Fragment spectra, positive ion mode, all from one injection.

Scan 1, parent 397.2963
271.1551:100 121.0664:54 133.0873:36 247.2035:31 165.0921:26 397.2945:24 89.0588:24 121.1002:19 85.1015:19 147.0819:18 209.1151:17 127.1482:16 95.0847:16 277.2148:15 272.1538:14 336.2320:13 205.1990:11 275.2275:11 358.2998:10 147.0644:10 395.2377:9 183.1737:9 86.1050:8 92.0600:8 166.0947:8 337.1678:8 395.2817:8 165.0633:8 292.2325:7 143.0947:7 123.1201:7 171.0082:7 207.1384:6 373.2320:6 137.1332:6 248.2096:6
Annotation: Likely formula C23H40O5 ([M+H]+, ion C23H41O5+). This scan alone may not settle the call. Estimated probability 0.86. Retention time: 6.5 min.
Fragment ions: m/z 85.1015 C6H13+ | m/z 95.0847 C7H11+ | m/z 121.1002 C9H13+ | m/z 127.1482 C9H19+ | m/z 137.1332 C10H17+ | m/z 147.0644 C6H11O4+ | m/z 183.1737 C12H23O+ | m/z 207.1384 C13H19O2+ | m/z 247.2035 C17H27O+ | m/z 271.1551 C14H23O5+ | m/z 277.2148 C18H29O2+ | m/z 397.2945 precursor
Candidates for C23H40O5 [M+H]+, with the chance of each: 0.31 CCCCCCC(C)(C)c1ccc(OCCOCCOCCOCCO)cc1 | 0.04 CCCC(C)(CC(C)C)c1ccc(OCCOCCOCCOCCO)cc1 | 0.03 CCC(C)CCC(CC)c1ccc(OCCOCCOCCOCCO)cc1 | 0.62 other

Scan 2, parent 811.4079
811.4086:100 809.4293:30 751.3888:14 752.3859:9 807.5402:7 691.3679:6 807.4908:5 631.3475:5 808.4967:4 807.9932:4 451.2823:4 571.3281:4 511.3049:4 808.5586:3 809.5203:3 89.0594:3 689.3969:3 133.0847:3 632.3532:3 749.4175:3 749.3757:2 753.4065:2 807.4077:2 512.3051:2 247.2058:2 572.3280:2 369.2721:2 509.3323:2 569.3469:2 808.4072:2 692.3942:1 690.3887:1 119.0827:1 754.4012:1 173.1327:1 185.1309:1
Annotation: Ion formula probably C39H64NaO16+. This scan alone may not settle the call. Retention time: 6.5 min.

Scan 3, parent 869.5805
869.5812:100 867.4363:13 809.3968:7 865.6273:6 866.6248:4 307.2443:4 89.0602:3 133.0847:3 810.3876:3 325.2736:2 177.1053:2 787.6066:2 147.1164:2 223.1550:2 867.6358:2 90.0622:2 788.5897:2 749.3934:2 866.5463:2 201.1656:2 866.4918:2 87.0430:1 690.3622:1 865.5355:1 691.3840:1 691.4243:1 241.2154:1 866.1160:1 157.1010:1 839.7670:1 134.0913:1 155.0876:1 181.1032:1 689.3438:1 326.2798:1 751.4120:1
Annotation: Ion formula probably C42H86NaO16+. This ion alone may not settle the call. Retention time: 6.5 min.

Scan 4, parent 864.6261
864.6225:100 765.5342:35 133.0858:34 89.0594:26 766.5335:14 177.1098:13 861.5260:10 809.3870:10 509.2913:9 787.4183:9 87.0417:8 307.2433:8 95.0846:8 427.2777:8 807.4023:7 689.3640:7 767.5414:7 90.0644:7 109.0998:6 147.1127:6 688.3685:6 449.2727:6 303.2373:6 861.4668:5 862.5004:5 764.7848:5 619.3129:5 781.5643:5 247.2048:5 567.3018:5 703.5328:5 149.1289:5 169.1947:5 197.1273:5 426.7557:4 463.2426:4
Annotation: Ion formula probably C42H90NO16+. This scan alone may not settle the call. Estimated probability 0.74. Retention time: 6.5 min.
Fragment ions: m/z 89.0594 C4H9O2+ | m/z 95.0846 C7H11+ | m/z 169.1947 C12H25+ | m/z 247.2048 C17H27O+ | m/z 307.2433 C23H31+ | m/z 449.2727 C22H41O9+ | m/z 703.5328 C39H75O10+ | m/z 765.5342 C40H77O13+ loss of C2H13NO3 | m/z 766.5335 C39H76NO13+ loss of C3H14O3 | m/z 781.5643 C41H81O13+ loss of CH9NO3 | m/z 864.6225 precursor

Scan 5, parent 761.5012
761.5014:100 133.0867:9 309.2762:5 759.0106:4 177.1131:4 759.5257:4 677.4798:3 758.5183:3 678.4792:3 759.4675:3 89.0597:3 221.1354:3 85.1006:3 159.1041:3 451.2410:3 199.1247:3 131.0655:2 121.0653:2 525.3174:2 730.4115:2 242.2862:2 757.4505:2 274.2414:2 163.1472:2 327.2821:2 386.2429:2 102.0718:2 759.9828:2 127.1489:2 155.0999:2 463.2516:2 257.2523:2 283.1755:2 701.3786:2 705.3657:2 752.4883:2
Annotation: Ion formula probably C40H73O13+. This scan alone may not settle the call. Retention time: 6.5 min.

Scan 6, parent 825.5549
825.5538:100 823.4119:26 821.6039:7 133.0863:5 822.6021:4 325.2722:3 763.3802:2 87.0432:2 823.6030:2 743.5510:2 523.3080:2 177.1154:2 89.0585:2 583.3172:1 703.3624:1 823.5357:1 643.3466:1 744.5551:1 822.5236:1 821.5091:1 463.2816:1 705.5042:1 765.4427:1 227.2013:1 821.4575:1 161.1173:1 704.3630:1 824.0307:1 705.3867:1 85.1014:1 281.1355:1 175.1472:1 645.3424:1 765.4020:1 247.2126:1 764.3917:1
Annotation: Ion formula probably C40H82NaO15+. This ion alone may not settle the call. Retention time: 6.5 min.

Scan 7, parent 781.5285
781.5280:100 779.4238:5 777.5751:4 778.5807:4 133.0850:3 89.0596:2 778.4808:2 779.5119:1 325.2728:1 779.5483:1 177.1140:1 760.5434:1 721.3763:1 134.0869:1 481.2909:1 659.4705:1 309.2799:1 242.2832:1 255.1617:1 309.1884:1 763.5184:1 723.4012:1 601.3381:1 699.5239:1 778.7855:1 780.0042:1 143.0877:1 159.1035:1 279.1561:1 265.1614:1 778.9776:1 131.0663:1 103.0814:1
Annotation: Ion formula probably C38H78NaO14+. This ion alone may not settle the call. Retention time: 6.5 min.

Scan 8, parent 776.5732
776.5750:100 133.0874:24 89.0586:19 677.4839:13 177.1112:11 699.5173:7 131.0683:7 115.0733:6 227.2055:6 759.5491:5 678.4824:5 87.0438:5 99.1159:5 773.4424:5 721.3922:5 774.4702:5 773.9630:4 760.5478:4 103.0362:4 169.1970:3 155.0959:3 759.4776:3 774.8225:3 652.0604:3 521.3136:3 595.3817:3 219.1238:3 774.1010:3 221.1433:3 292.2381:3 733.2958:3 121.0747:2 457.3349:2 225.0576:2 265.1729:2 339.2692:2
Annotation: Ion formula probably C38H82NO14+. Retention time: 6.5 min.

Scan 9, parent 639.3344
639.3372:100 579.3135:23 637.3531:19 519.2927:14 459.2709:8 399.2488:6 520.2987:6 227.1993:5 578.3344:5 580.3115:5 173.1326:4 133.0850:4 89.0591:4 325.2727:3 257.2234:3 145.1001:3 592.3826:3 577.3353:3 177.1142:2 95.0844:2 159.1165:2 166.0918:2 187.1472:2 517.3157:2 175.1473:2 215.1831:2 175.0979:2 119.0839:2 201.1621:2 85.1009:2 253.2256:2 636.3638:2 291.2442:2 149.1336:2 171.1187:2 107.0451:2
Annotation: Ion formula probably C31H52NaO12+. This scan alone may not settle the call. Estimated probability 0.79. Retention time: 6.5 min.
Fragment ions: m/z 85.1009 C6H13+ | m/z 89.0591 C4H9O2+ | m/z 95.0844 C7H11+ | m/z 145.1001 C11H13+ | m/z 159.1165 C12H15+ | m/z 173.1326 C13H17+ | m/z 175.1473 C13H19+ | m/z 187.1472 C14H19+ | m/z 227.1993 C14H27O2+ | m/z 399.2488 C23H36NaO4+ | m/z 459.2709 C25H40NaO6+ | m/z 577.3353 C30H50NaO9+ loss of CH2O3 | m/z 579.3135 C29H48NaO10+ loss of C2H4O2 | m/z 639.3372 precursor

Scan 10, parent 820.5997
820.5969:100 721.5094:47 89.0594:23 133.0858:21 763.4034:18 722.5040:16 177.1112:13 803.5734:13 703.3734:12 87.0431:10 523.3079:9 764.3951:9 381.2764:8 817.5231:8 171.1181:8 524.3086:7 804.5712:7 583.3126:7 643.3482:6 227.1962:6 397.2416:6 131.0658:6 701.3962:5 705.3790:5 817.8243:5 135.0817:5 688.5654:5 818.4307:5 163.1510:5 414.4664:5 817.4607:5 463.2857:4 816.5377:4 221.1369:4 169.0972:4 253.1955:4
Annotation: Ion formula probably C40H86NO15+. Estimated probability 0.57. Retention time: 6.5 min.
Fragment ions: m/z 87.0431 C4H7O2+ | m/z 89.0594 C4H9O2+ | m/z 221.1369 C10H21O5+ | m/z 253.1955 C19H25+ | m/z 381.2764 C26H37O2+ | m/z 397.2416 C18H37O9+ | m/z 721.5094 C38H73O12+ loss of C2H13NO3 | m/z 722.5040 C37H72NO12+ loss of C3H14O3 | m/z 803.5734 C40H83O15+ loss of NH3 | m/z 804.5712 C39H82NO15+ loss of CH4 | m/z 820.5969 precursor

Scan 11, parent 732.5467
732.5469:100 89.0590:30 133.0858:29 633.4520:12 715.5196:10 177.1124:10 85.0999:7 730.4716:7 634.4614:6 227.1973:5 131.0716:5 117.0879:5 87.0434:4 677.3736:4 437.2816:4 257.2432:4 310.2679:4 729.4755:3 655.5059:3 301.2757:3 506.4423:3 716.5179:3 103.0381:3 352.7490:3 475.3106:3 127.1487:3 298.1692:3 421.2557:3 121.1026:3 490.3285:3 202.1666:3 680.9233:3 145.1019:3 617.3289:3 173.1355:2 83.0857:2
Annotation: Likely formula C36H74O13 ([M+NH4]+, ion C36H78NO13+). Class: Organooxygen compounds. Estimated probability 0.77. Retention time: 6.5 min.
Fragment ions: m/z 83.0857 C6H11+ | m/z 87.0434 C4H7O2+ | m/z 89.0590 C4H9O2+ | m/z 103.0381 C4H7O3+ | m/z 127.1487 C9H19+ | m/z 145.1019 C11H13+ | m/z 506.4423 C28H60NO6+ | m/z 633.4520 C34H65O10+ loss of C2H13NO3 | m/z 715.5196 C36H75O13+ loss of NH3 | m/z 716.5179 C35H74NO13+ loss of CH4 | m/z 732.5469 precursor
Candidates for C36H74O13 [M+NH4]+, with the chance of each: 0.38 CCCCCCCCCCCCOCCOCCOCCOCCOCCOCCOCCOCCOCCOCCOCCOCCO | 0.62 other

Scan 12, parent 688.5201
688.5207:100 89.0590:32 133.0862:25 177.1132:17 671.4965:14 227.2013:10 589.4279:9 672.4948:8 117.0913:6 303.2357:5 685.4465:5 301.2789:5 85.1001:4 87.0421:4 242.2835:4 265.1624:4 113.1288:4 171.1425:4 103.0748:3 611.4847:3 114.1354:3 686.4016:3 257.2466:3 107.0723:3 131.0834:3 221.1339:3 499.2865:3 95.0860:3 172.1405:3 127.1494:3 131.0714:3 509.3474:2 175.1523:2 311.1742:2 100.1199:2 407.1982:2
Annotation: Likely formula C34H70O12 ([M+NH4]+, ion C34H74NO12+). Estimated probability 0.81. Retention time: 6.5 min.
Fragment ions: m/z 85.1001 C6H13+ | m/z 89.0590 C4H9O2+ | m/z 95.0860 C7H11+ | m/z 103.0748 C5H11O2+ | m/z 117.0913 C6H13O2+ | m/z 227.2013 C14H27O2+ | m/z 242.2835 C16H36N+ | m/z 257.2466 C16H33O2+ | m/z 265.1624 C12H25O6+ | m/z 589.4279 C32H61O9+ loss of C2H13NO3 | m/z 671.4965 C34H71O12+ loss of NH3 | m/z 688.5207 precursor
Candidates for C34H70O12 [M+NH4]+, with the chance of each: 0.48 CCCCCCCCCCCCOCCOCCOCCOCCOCCOCCOCCOCCOCCOCCOCCO | 0.52 other

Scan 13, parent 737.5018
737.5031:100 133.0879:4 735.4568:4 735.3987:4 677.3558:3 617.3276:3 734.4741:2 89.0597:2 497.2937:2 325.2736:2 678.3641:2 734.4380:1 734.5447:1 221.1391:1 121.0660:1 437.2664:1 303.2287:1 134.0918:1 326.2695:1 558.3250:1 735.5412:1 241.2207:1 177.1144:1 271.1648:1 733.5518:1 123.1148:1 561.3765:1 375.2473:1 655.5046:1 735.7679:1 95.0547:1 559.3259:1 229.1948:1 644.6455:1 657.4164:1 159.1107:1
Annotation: Ion formula probably C36H74NaO13+. This ion alone may not settle the call. Retention time: 6.5 min.

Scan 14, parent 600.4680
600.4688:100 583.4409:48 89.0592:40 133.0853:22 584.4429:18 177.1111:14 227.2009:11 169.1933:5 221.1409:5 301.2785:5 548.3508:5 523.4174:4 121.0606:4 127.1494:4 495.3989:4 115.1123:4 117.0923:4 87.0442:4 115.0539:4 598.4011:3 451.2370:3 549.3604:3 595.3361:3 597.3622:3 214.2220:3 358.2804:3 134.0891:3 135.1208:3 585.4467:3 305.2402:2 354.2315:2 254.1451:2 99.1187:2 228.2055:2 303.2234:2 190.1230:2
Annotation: [M+NH4]+ of C30H62O10; probably Polidocanol, CCCCCCCCCCCCOCCOCCOCCOCCOCCOCCOCCOCCOCCO or a near isomer. Estimated probability 0.82. Retention time: 6.6 min.
Fragment ions: m/z 87.0442 C4H7O2+ | m/z 89.0592 C4H9O2+ | m/z 115.0539 C9H7+ | m/z 115.1123 C7H15O+ | m/z 190.1230 C12H16NO+ | m/z 221.1409 C13H19NO2+• | m/z 227.2009 C14H27O2+ | m/z 523.4174 C28H59O8+ loss of C2H7NO2 | m/z 583.4409 C30H63O10+ loss of NH3 | m/z 600.4688 precursor
Candidates for C30H62O10 [M+NH4]+, with the chance of each: 0.82 Polidocanol, CCCCCCCCCCCCOCCOCCOCCOCCOCCOCCOCCOCCOCCO | 0.18 other

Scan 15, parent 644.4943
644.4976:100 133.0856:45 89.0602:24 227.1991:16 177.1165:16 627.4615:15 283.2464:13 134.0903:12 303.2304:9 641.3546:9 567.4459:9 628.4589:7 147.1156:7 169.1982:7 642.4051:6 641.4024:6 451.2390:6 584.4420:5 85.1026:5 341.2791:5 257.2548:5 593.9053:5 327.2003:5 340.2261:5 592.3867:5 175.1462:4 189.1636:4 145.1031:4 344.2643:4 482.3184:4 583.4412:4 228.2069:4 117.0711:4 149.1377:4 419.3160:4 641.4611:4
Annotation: [M+NH4]+ of C32H66O11; probably CCCCCCCCCCCCOCCOCCOCCOCCOCCOCCOCCOCCOCCOCCO or a near isomer. Class: Organooxygen compounds. Estimated probability 0.71. Retention time: 6.6 min.
Fragment ions: m/z 89.0602 C4H9O2+ | m/z 147.1156 C11H15+ | m/z 189.1636 C14H21+ | m/z 227.1991 C14H27O2+ | m/z 303.2304 C20H31O2+ | m/z 327.2003 C14H31O8+ | m/z 340.2261 C22H30NO2+ | m/z 567.4459 C30H63O9+ loss of C2H7NO2 | m/z 583.4412 C30H63O10+ loss of C2H7NO | m/z 628.4589 C31H66NO11+ loss of CH4 | m/z 644.4976 precursor
Candidates for C32H66O11 [M+NH4]+, with the chance of each: 0.71 CCCCCCCCCCCCOCCOCCOCCOCCOCCOCCOCCOCCOCCOCCO | 0.29 other

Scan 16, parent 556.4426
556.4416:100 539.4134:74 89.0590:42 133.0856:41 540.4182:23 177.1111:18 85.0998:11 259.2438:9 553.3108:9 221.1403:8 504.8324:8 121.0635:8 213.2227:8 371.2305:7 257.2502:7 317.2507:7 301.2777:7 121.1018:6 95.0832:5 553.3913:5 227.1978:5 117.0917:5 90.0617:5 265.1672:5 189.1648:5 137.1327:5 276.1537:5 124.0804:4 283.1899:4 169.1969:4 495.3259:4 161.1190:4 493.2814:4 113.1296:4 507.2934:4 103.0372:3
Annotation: Tentatively Octaethylene glycol monododecyl ether, CCCCCCCCCCCCOCCOCCOCCOCCOCCOCCOCCOCCO or a related isomer (C28H58O9, [M+NH4]+). Estimated probability 0.60. Retention time: 6.6 min.
Fragment ions: m/z 89.0590 C4H9O2+ | m/z 117.0917 C6H13O2+ | m/z 121.0635 C8H9O+ | m/z 121.1018 C9H13+ | m/z 137.1327 C10H17+ | m/z 221.1403 C13H19NO2+• | m/z 283.1899 C16H27O4+ | m/z 539.4134 C28H59O9+ loss of NH3 | m/z 556.4416 precursor
Candidates for C28H58O9 [M+NH4]+, with the chance of each: 0.60 Octaethylene glycol monododecyl ether, CCCCCCCCCCCCOCCOCCOCCOCCOCCOCCOCCOCCO | 0.40 other

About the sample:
Organism or sample type: Homo sapiens
Acquired on: maXis
Study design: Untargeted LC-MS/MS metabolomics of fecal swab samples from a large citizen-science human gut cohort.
Material: feces
Extract: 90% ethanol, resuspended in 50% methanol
Data set: AmericanGut3K dataset
Keywords: Fecal
MassIVE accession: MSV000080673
